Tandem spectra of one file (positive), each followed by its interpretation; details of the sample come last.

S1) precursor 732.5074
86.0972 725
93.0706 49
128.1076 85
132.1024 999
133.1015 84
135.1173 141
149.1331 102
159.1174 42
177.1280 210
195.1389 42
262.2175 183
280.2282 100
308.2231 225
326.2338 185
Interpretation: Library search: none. Candidate ion formulas, none certain: C42H70NO9+, score 0.68. If right, neutral C42H69NO9, [M+H]+. If C42H70NO9+: main product ions: 326.2338 C18H32NO4+, 308.2231 C18H30NO3+, 280.2282 C17H30NO2+, 262.2175 C17H28NO+, 195.1389 C12H19O2+, 177.1280 C12H17O+, 159.1174 C12H15+, 149.1331 C11H17+, 135.1173 C10H15+, 133.1015 C10H13+, 132.1024 C6H14NO2+, 128.1076 C7H14NO+, 93.0706 C7H9+, 86.0972 C5H12N+. RT 1030 s.

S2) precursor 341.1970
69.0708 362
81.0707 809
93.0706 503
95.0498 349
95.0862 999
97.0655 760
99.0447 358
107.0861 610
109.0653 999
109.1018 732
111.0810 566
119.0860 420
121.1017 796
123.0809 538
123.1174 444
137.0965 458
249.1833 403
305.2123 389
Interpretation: Ion C18H29O6+, likely [M+H]+ of C18H28O6; structure open. RT 999 s.
Peak formulas, by exact mass: 69.0708 = C5H9+; 81.0707 = C6H9+; 93.0706 = C7H9+; 95.0498 = C6H7O+; 95.0862 = C7H11+; 97.0655 = C6H9O+; 99.0447 = C5H7O2+; 107.0861 = C8H11+; 109.0653 = C7H9O+; 109.1018 = C8H13+; 111.0810 = C7H11O+; 119.0860 = C9H11+; 121.1017 = C9H13+; 123.0809 = C8H11O+; 123.1174 = C9H15+; 137.0965 = C9H13O+

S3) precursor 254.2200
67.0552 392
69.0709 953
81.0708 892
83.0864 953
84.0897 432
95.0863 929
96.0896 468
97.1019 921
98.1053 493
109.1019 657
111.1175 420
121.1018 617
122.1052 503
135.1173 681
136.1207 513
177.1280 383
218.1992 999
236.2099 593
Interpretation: Composition C16H29O2+; not identified further. What was isolated is the M+1 isotope of that ion. RT 1021 s.

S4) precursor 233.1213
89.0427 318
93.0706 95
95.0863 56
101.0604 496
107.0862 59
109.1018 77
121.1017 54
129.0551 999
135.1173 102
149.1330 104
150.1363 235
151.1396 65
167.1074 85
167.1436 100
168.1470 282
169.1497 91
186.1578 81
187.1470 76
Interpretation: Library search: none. Candidate ion formulas, none certain: C11H21O3S+, score 0.47. Low-mass fragments fit 129.0551 C6H9O3+, 109.1018 C8H13+, 101.0604 C5H9O2+, 95.0863 C7H11+. RT 1024 s.

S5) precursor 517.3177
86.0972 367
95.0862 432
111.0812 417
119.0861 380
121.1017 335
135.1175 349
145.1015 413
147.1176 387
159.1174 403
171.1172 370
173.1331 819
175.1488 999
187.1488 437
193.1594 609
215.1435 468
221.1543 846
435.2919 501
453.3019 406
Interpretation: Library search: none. No formula scored well. Precursor loses CH2O2 + H2O to 453.3019. Low-mass fragments fit 173.1331 C13H17+, 171.1172 C13H15+, 159.1174 C12H15+, 147.1176 C11H15+, 145.1015 C11H13+, 135.1175 C10H15+, 121.1017 C9H13+, 119.0861 C9H11+, 111.0812 C7H11O+, 95.0862 C7H11+, 86.0972 C5H12N+. RT 1015 s.

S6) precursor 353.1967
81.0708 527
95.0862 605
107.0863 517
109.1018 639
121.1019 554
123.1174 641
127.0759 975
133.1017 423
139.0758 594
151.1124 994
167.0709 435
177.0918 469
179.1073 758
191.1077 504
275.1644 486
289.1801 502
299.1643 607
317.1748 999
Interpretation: Ion C19H29O6+, likely [M+H]+ of C19H28O6; structure open. RT 1003 s.
Peak formulas, by exact mass: 81.0708 = C6H9+; 95.0862 = C7H11+; 107.0863 = C8H11+; 109.1018 = C8H13+; 121.1019 = C9H13+; 123.1174 = C9H15+; 127.0759 = C7H11O2+; 133.1017 = C10H13+; 139.0758 = C8H11O2+; 151.1124 = C10H15O+; 167.0709 = C9H11O3+; 177.0918 = C11H13O2+; 179.1073 = C11H15O2+; 191.1077 = C12H15O2+

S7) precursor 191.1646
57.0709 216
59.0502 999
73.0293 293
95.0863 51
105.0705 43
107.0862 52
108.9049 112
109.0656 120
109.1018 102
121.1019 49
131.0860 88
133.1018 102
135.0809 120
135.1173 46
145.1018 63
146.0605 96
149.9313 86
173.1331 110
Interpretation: Ion C10H23O3+, likely [M+H]+ of C10H22O3; structure open. RT 1017 s.
Structure candidates for C10H22O3 [M+H]+, most likely first: 1-(1-butoxypropan-2-yloxy)propan-2-ol, CCCCOCC(C)OCC(C)O 0.08; 3-(3-butoxypropoxy)propan-1-ol, CCCCOCCCOCCCO (in silico) 0.04; not listed 0.88
Peak formulas, by exact mass: 57.0709 = C4H9+; 59.0502 = C3H7O+; 73.0293 = C3H5O2+; 95.0863 = C7H11+ (loss of C3H12O3); 107.0862 = C8H11+ (loss of C2H12O3); 109.1018 = C8H13+ (loss of C2H10O3); 121.1019 = C9H13+ (loss of CH10O3)

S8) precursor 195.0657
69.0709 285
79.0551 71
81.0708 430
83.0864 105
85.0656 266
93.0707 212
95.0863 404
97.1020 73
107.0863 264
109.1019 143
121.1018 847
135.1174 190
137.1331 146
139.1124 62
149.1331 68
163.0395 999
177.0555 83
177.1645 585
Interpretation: Ion C10H11O4+, likely [M+H]+ of C10H10O4; structure open. RT 1015 s.

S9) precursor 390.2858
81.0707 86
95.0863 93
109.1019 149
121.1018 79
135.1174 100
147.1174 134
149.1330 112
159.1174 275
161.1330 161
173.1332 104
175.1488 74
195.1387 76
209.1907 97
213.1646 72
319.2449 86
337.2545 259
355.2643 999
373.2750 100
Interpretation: Tentative composition C20H40NO6+. The call may need more than this one scan. Much of the strong signal is not assigned to this ion. RT 1025 s.

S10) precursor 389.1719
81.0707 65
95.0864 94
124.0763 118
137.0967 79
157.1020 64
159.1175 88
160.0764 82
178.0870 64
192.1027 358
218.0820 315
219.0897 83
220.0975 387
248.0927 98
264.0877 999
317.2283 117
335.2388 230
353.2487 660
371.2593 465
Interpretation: Ion C20H25N2O6+, likely [M+H]+ of C20H24N2O6; structure open. RT 996 s.
Peak formulas, by exact mass: 81.0707 = C6H9+; 95.0864 = C7H11+; 124.0763 = C7H10NO+; 137.0967 = C9H13O+; 157.1020 = C12H13+; 159.1175 = C12H15+; 160.0764 = C10H10NO+; 178.0870 = C10H12NO2+; 192.1027 = C11H14NO2+; 218.0820 = C12H12NO3+; 220.0975 = C12H14NO3+; 248.0927 = C13H14NO4+; 264.0877 = C13H14NO5+

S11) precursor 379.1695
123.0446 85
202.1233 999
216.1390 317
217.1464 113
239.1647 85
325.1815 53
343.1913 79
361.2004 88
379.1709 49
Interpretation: Tentative composition C19H27N2O4S+. RT 997 s.
Peak formulas, by exact mass: 123.0446 = C7H7O2+; 202.1233 = C13H16NO+; 216.1390 = C14H18NO+; 217.1464 = C14H19NO+•; 239.1647 = C14H23O3+; 379.1709 = precursor

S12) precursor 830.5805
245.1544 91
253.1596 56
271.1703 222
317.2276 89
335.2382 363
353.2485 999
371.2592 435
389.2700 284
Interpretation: [2M+NH4]+ of C24H38O5; a weak lead is CC(CCC(=O)O)C1CCC2C3C(=O)C(O)C4CC(O)CCC4(C)C3CCC12C or something close to it. This ion alone may not settle the call. RT 1031 s.
Peak formulas, by exact mass: 245.1544 = C16H21O2+; 253.1596 = C18H21O+; 271.1703 = C18H23O2+; 317.2276 = C24H29+; 335.2382 = C24H31O+; 353.2485 = C24H33O2+; 371.2592 = C24H35O3+; 389.2700 = C24H37O4+

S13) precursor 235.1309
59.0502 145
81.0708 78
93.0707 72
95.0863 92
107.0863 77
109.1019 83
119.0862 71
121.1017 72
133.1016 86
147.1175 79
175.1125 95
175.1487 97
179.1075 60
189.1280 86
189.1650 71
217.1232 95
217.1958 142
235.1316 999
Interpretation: Ion C12H20NaO3+, likely [M+Na]+ of C12H20O3; structure open. This ion alone may not settle the call. RT 995 s.
Peak formulas, by exact mass: 59.0502 = C3H7O+; 81.0708 = C6H9+; 93.0707 = C7H9+; 95.0863 = C7H11+; 107.0863 = C8H11+; 109.1019 = C8H13+; 119.0862 = C9H11+; 121.1017 = C9H13+; 133.1016 = C10H13+; 147.1175 = C11H15+ (loss of CH5NaO3); 175.1125 = C12H15O+ (loss of H5NaO2); 179.1075 = C11H15O2+ (loss of CH5NaO); 235.1316 = precursor

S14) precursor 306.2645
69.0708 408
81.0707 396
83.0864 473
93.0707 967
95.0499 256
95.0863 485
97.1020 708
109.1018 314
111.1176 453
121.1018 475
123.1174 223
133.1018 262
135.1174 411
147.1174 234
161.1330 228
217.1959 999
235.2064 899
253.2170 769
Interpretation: [M+NH4]+ of C16H32O4; a weak lead is 8,16-dihydroxyhexadecanoic acid, O=C(O)CCCCCCC(O)CCCCCCCCO or something close to it. Likely class: Fatty Acyls. RT 1023 s.
Peak formulas, by exact mass: 69.0708 = C5H9+; 81.0707 = C6H9+; 83.0864 = C6H11+; 93.0707 = C7H9+; 95.0499 = C6H7O+; 95.0863 = C7H11+; 97.1020 = C7H13+; 109.1018 = C8H13+; 111.1176 = C8H15+; 121.1018 = C9H13+; 123.1174 = C9H15+; 133.1018 = C10H13+; 135.1174 = C10H15+; 147.1174 = C11H15+; 161.1330 = C12H17+; 217.1959 = C16H25+ (loss of H11NO4); 235.2064 = C16H27O+ (loss of H9NO3); 253.2170 = C16H29O2+ (loss of 2 H2O + NH3)

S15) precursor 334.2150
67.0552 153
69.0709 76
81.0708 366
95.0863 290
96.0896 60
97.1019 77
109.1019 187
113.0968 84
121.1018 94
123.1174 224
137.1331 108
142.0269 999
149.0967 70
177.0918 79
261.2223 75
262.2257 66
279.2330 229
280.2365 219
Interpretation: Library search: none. No formula scored well. Low-mass fragments fit 149.0967 C10H13O+, 137.1331 C10H17+, 123.1174 C9H15+, 121.1018 C9H13+, 113.0968 C7H13O+, 109.1019 C8H13+, 97.1019 C7H13+, 95.0863 C7H11+, 81.0708 C6H9+, 69.0709 C5H9+, 67.0552 C5H7+. RT 1019 s.

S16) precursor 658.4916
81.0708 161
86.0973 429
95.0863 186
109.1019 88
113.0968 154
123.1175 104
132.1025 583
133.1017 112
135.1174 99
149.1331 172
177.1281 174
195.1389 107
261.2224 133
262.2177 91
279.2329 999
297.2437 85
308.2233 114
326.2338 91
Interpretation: Tentative composition C36H68NO9+. RT 1030 s.
Peak formulas, by exact mass: 81.0708 = C6H9+; 86.0973 = C5H12N+; 95.0863 = C7H11+; 109.1019 = C8H13+; 113.0968 = C7H13O+; 123.1175 = C9H15+; 132.1025 = C6H14NO2+; 133.1017 = C10H13+; 135.1174 = C10H15+; 149.1331 = C11H17+; 177.1281 = C12H17O+; 195.1389 = C12H19O2+; 261.2224 = C18H29O+; 262.2177 = C17H28NO+; 279.2329 = C18H31O2+; 297.2437 = C18H33O3+; 308.2233 = C18H30NO3+; 326.2338 = C18H32NO4+

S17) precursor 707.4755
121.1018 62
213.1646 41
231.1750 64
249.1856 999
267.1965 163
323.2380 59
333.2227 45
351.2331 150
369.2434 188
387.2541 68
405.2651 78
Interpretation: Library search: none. Candidate ion formulas, none certain: C40H67O10+, score 0.66. If right, neutral C40H66O10, [M+H]+. If C40H67O10+: peaks explained: 405.2651 C24H37O5+, 387.2541 C24H35O4+, 369.2434 C24H33O3+, 351.2331 C24H31O2+, 333.2227 C24H29O+, 323.2380 C23H31O+, 267.1965 C16H27O3+, 249.1856 C16H25O2+, 231.1750 C16H23O+, 213.1646 C16H21+, 121.1018 C9H13+. RT 1004 s.

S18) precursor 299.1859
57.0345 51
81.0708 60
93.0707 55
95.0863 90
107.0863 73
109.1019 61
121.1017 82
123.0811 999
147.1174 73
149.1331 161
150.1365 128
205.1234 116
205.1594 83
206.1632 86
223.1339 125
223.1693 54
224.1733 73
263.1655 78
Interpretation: Ion C16H27O5+, likely [M+H]+ of C16H26O5; structure open. RT 1025 s.
Structure candidates for C16H26O5 [M+H]+, most likely first: CC1CCC2(C)C(C)C(O)OC3OC4(C)CCC1C32OO4 0.19; CC1CCC2C(C)C(O)OC3OC4(C)CCC1C32COO4 0.06; CC1CCC2C(C)C(O)OC3OC4(C)CCCC1C32OO4 0.06; COC1OC(OC(C)=O)C23OCCC2C(C)CCC3C1C 0.03; CC1CCC2C(C)C(CO)OC3OC4(C)CCC1C32OO4 0.03; not listed 0.63
Peak formulas, by exact mass: 57.0345 = C3H5O+; 81.0708 = C6H9+; 93.0707 = C7H9+; 95.0863 = C7H11+; 107.0863 = C8H11+; 109.1019 = C8H13+; 121.1017 = C9H13+; 123.0811 = C8H11O+; 147.1174 = C11H15+; 149.1331 = C11H17+; 205.1234 = C13H17O2+ (loss of C3H10O3); 205.1594 = C14H21O+ (loss of C2H6O4); 223.1339 = C13H19O3+ (loss of C3H8O2); 263.1655 = C16H23O3+ (loss of 2 H2O)

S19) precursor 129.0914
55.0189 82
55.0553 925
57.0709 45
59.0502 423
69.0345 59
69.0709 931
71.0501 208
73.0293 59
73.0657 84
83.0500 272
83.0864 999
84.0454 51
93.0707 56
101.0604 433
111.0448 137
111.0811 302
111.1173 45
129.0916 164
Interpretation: Ion C7H13O2+, likely [M+H]+ of C7H12O2; structure open. RT 1021 s.
Peak formulas, by exact mass: 55.0189 = C3H3O+ (loss of C4H10O); 55.0553 = C4H7+ (loss of C3H6O2); 57.0709 = C4H9+ (loss of C3H4O2); 59.0502 = C3H7O+ (loss of C4H6O); 69.0345 = C4H5O+ (loss of C3H8O); 69.0709 = C5H9+ (loss of C2H4O2); 71.0501 = C4H7O+ (loss of C3H6O); 73.0293 = C3H5O2+ (loss of C4H8); 73.0657 = C4H9O+ (loss of C3H4O); 83.0500 = C5H7O+ (loss of C2H6O); 83.0864 = C6H11+ (loss of CH2O2); 93.0707 = C7H9+ (loss of 2 H2O); 101.0604 = C5H9O2+ (loss of C2H4); 111.0811 = C7H11O+ (loss of H2O); 129.0916 = precursor

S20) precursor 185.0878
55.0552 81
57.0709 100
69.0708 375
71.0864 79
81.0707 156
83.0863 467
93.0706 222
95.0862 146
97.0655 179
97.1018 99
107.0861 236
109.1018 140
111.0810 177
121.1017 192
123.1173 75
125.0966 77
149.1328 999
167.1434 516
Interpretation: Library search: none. No formula scored well. Low-mass fragments fit 125.0966 C8H13O+, 123.1173 C9H15+, 121.1017 C9H13+, 111.0810 C7H11O+, 109.1018 C8H13+, 107.0861 C8H11+. RT 1020 s.

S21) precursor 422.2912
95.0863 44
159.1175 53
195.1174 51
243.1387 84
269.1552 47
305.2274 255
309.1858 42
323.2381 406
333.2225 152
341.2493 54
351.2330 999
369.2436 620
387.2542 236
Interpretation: [M+NH4]+ of C24H36O5; a weak lead is 3a-7,12-diketo-cholanic-acid, CC(CCC(=O)O)C1CCC2C3C(=O)CC4CC(O)CCC4(C)C3CC(=O)C12C or something close to it. Likely class: Steroids and steroid derivatives. RT 994 s.
Structure candidates for C24H36O5 [M+NH4]+, most likely first: 3a-7,12-diketo-cholanic-acid, CC(CCC(=O)O)C1CCC2C3C(=O)CC4CC(O)CCC4(C)C3CC(=O)C12C 0.23; not listed 0.77
Peak formulas, by exact mass: 95.0863 = C7H11+; 159.1175 = C12H15+; 195.1174 = C15H15+; 305.2274 = C23H29+; 309.1858 = C21H25O2+; 323.2381 = C23H31O+ (loss of CH9NO4); 333.2225 = C24H29O+ (loss of H11NO4); 341.2493 = C23H33O2+ (loss of CH7NO3); 351.2330 = C24H31O2+ (loss of H9NO3); 369.2436 = C24H33O3+ (loss of 2 H2O + NH3); 387.2542 = C24H35O4+ (loss of H2O + NH3)

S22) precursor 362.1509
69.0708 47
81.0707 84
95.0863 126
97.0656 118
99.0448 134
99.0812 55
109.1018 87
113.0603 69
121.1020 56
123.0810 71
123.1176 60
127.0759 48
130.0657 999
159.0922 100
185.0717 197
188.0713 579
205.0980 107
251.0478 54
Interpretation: [M+H]+ of C21H19N3O3, probably Indole-3-acetyl-L-tryptophan, O=C(Cc1c[nH]c2ccccc12)NC(Cc1c[nH]c2ccccc12)C(=O)O. RT 1001 s.
Structure candidates for C21H19N3O3 [M+H]+, most likely first: Indole-3-acetyl-L-tryptophan, O=C(Cc1c[nH]c2ccccc12)NC(Cc1c[nH]c2ccccc12)C(=O)O 0.84; not listed 0.16
Peak formulas, by exact mass: 69.0708 = C5H9+; 81.0707 = C6H9+; 95.0863 = C7H11+; 97.0656 = C6H9O+; 99.0448 = C5H7O2+; 99.0812 = C6H11O+; 109.1018 = C8H13+; 113.0603 = C6H9O2+; 121.1020 = C9H13+; 123.0810 = C8H11O+; 127.0759 = C7H11O2+; 130.0657 = C9H8N+ indolylmethyl (quinolinium); 159.0922 = C10H11N2+ tryptophan immonium; 185.0717 = C11H9N2O+; 188.0713 = C11H10NO2+ (piece *C(Cc1c[nH]c2ccccc12)C(=O)O); 205.0980 = C11H13N2O2+ (piece *NC(Cc1c[nH]c2ccccc12)C(=O)O)

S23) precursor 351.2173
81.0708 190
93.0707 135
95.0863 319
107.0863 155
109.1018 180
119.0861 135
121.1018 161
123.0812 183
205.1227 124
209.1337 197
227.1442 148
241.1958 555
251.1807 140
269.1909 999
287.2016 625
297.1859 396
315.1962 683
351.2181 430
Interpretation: Ion C20H31O5+, likely [M+H]+ of C20H30O5; structure open. RT 1006 s.
Peak formulas, by exact mass: 81.0708 = C6H9+; 93.0707 = C7H9+; 95.0863 = C7H11+; 107.0863 = C8H11+; 109.1018 = C8H13+; 119.0861 = C9H11+; 121.1018 = C9H13+; 123.0812 = C8H11O+; 205.1227 = C13H17O2+; 241.1958 = C18H25+; 251.1807 = C19H23+; 269.1909 = C19H25O+ (loss of CH6O4); 287.2016 = C19H27O2+ (loss of CH2O2 + H2O); 297.1859 = C20H25O2+ (loss of 3 H2O); 315.1962 = C20H27O3+ (loss of 2 H2O); 351.2181 = precursor

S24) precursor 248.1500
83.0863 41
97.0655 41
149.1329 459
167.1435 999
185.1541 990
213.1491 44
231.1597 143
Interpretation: Tentative composition C11H22NO5+. The call may need more than this one scan. RT 1020 s.

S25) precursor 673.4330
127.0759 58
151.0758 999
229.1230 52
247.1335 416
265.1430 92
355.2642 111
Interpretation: Tentative composition C39H61O9+. RT 1011 s.
Peak formulas, by exact mass: 127.0759 = C7H11O2+; 151.0758 = C9H11O2+; 229.1230 = C15H17O2+; 247.1335 = C15H19O3+; 355.2642 = C24H35O2+

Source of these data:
Source given for the study: C57BL/6
Instrument: Q-Exactive
Study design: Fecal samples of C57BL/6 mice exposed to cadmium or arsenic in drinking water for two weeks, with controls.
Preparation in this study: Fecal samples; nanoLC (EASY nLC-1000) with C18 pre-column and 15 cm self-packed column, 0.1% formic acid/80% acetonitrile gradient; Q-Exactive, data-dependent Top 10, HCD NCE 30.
Method: nanoLC Q-Exactive positive DDA
Project: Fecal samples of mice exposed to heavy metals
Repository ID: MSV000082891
